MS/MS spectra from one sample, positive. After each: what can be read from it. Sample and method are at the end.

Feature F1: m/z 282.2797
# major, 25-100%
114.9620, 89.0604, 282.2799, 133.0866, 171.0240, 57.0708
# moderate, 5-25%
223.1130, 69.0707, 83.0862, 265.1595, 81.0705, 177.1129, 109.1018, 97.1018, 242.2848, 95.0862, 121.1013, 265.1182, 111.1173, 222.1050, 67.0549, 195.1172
Tentative composition C18H36NO+. Much of the strong signal is not assigned to this ion. Retention 1374 s.

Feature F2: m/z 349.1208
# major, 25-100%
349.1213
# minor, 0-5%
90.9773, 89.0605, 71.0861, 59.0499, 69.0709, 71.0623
Tentative composition C20H22KO3+. Another ion of the same compound would help confirm this. Retention 1374 s.

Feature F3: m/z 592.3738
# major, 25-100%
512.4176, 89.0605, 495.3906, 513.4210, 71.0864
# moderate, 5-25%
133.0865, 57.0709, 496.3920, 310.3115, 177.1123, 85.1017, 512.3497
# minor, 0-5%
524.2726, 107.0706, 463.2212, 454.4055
Tentative composition C26H58NO11S+. Confidence 0.89. Retention 1375 s.
Peaks:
- 495.3906 = C26H55O8+
- 310.3115 = C20H40NO+
- 177.1123 = C8H17O4+
- 133.0865 = C6H13O3+
- 107.0706 = C4H11O3+
- 89.0605 = C4H9O2+
- 85.1017 = C6H13+
- 71.0864 = C5H11+
- 57.0709 = C4H9+

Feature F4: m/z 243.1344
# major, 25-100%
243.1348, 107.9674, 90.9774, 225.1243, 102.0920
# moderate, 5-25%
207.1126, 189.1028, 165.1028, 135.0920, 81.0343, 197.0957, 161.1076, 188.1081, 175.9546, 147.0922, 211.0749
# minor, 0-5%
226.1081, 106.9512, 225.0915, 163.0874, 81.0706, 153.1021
Tentative composition C11H19N2O4+. Retention 1375 s.

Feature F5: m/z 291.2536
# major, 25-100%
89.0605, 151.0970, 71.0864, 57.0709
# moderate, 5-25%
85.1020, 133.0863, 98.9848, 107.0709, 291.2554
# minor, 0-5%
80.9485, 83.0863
[M+H]+ of C16H34O4; a weak lead is 2-[2-(2-decoxyethoxy)ethoxy]ethanol, CCCCCCCCCCOCCOCCOCCO or something close to it. Likely class: Organooxygen compounds. Confidence 0.53. Retention 1375 s.
Peaks:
- 291.2554 = C16H35O4+ (precursor)
- 151.0970 = C6H15O4+
- 107.0709 = C4H11O3+
- 85.1020 = C6H13+
- 71.0864 = C5H11+
- 57.0709 = C4H9+
Ranked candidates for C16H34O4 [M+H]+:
- 2-[2-(2-decoxyethoxy)ethoxy]ethanol, CCCCCCCCCCOCCOCCOCCO 53%
- 2-[2-(2-decan-2-yloxyethoxy)ethoxy]ethanol, CCCCCCCCC(C)OCCOCCOCCO 4%
- something else 43%

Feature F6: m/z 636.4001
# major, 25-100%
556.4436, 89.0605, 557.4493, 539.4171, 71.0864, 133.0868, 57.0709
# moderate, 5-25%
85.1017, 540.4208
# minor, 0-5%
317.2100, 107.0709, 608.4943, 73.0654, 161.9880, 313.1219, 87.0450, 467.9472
Tentative composition C28H62NO12S+. Confidence 0.89. Retention 1376 s.
Peaks:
- 539.4171 = C28H59O9+
- 133.0868 = C6H13O3+
- 107.0709 = C4H11O3+
- 89.0605 = C4H9O2+
- 85.1017 = C6H13+
- 71.0864 = C5H11+
- 57.0709 = C4H9+

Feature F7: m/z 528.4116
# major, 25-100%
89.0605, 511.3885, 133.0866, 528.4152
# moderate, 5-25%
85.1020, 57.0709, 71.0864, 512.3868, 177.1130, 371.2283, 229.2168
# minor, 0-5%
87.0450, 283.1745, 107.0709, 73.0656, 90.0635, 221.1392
[M+NH4]+ of C26H54O9; a weak lead is CCCCCCCCCCOCCOCCOCCOCCOCCOCCOCCOCCO or something close to it. Likely class: Organooxygen compounds. Confidence 0.69. Retention 1376 s.
Peaks:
- 528.4152 = C26H58NO9+ (precursor)
- 511.3885 = C26H55O9+
- 229.2168 = C14H29O2+
- 177.1130 = C8H17O4+
- 133.0866 = C6H13O3+
- 89.0605 = C4H9O2+
- 87.0450 = C4H7O2+
- 85.1020 = C6H13+
- 71.0864 = C5H11+
- 57.0709 = C4H9+
Ranked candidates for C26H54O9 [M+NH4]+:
- CCCCCCCCCCOCCOCCOCCOCCOCCOCCOCCOCCO 69%
- something else 31%

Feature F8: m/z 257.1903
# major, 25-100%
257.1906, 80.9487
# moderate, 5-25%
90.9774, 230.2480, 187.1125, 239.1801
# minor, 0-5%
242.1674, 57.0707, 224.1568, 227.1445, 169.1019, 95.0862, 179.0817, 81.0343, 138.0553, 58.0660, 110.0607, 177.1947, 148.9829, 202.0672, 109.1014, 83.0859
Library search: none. No formula scored well. Neutral losses: H2O to 239.1801. By mass alone: 169.1019 C13H13+, 57.0707 C4H9+. Retention 1378 s.

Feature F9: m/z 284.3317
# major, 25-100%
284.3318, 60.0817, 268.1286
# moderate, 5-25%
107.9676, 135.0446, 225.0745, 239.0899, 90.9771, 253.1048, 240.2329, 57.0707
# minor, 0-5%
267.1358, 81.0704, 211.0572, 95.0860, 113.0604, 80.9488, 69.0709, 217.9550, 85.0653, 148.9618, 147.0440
The ion is C19H42N+. Retention 1378 s.

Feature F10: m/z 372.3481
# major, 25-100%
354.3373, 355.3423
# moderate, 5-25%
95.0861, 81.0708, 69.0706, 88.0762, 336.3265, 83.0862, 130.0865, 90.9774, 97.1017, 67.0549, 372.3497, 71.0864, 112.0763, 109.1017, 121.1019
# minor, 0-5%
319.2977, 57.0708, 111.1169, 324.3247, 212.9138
Ion C22H46NO3+, likely [M+H]+ of C22H45NO3; structure open. Retention 1378 s.

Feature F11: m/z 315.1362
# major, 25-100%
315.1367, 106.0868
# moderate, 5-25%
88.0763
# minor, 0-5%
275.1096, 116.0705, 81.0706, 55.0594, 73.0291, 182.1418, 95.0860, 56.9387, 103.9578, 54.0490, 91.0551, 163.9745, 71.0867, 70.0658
The ion is C17H24KO3+. Another ion of the same compound would help confirm this. Retention 1380 s.

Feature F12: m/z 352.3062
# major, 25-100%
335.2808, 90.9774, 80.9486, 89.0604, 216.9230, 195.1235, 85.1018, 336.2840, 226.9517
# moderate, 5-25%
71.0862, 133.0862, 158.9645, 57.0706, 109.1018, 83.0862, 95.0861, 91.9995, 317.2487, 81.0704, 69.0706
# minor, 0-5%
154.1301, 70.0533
[M+NH4]+ of C18H38O5; a weak lead is 2-[2-[2-(2-decoxyethoxy)ethoxy]ethoxy]ethanol, CCCCCCCCCCOCCOCCOCCOCCO or something close to it. Likely class: Organooxygen compounds. Confidence 0.58. Retention 1380 s.
Peaks:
- 335.2808 = C18H39O5+
- 195.1235 = C8H19O5+
- 109.1018 = C8H13+
- 95.0861 = C7H11+
- 85.1018 = C6H13+
- 83.0862 = C6H11+
- 81.0704 = C6H9+
- 71.0862 = C5H11+
- 69.0706 = C5H9+
- 57.0706 = C4H9+
Ranked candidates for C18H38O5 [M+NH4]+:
- 2-[2-[2-(2-decoxyethoxy)ethoxy]ethoxy]ethanol, CCCCCCCCCCOCCOCCOCCOCCO 58%
- 2-[2-[2-[2-(8-methylnonoxy)ethoxy]ethoxy]ethoxy]ethanol, CC(C)CCCCCCCOCCOCCOCCOCCO 7%
- something else 35%

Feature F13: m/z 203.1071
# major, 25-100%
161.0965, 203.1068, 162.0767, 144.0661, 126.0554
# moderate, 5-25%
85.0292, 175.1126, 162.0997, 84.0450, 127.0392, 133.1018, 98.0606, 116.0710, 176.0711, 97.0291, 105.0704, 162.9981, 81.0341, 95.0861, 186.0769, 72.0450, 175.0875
Tentative composition C13H15O2+. Retention 1380 s.

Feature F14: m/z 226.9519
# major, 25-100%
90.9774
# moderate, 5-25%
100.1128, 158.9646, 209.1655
Reads as salt cluster ion (C3H3O6Na4+). Confidence 0.97. Retention 1381 s.

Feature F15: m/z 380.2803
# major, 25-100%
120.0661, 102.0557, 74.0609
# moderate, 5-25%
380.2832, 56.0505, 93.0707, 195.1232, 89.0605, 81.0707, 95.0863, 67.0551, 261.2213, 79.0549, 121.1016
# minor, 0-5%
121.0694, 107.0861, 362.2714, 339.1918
Ion C22H38NO4+, likely [M+H]+ of C22H37NO4; structure open. Likely class: Carboxylic acids and derivatives. Confidence 0.97. Retention 1382 s.
Peaks:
- 380.2832 = C22H38NO4+ (precursor)
- 121.1016 = C9H13+
- 120.0661 = C4H10NO3+
- 102.0557 = C4H8NO2+
- 95.0863 = C7H11+
- 93.0707 = C7H9+
- 81.0707 = C6H9+
- 79.0549 = C6H7+
- 74.0609 = C3H8NO+
- 67.0551 = C5H7+
- 56.0505 = C3H6N+

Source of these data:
Organism or sample type: Cyrtopodium glutiniferum
MS platform: Q Exactive Plus
Preparation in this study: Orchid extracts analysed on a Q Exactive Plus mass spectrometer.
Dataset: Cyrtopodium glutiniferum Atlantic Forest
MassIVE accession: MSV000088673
